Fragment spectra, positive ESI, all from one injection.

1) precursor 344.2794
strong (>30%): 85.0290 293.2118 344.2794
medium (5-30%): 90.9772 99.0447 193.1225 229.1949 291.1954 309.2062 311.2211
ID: Tentative composition C19H38NO4+. Observed at 4.5 min.

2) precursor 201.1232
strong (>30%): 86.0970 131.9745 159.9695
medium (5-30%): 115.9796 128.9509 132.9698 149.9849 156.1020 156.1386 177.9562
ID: Tentative composition C9H17N2O3+. The call may need more than this one scan. Some main peaks are unassigned, so the spectrum may be mixed. Observed at 0.7 min.

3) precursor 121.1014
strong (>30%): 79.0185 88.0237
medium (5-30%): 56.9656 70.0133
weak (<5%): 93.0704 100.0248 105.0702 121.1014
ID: Tentative composition C9H13+. The call may need more than this one scan. Some main peaks are unassigned, so the spectrum may be mixed. Observed at 3.0 min.

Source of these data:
Organism or sample type: Homo sapiens
Mass spectrometer: Q Exactive
Study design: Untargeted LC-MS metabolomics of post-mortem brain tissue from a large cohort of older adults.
Sample metadata: material: brain tissue
Data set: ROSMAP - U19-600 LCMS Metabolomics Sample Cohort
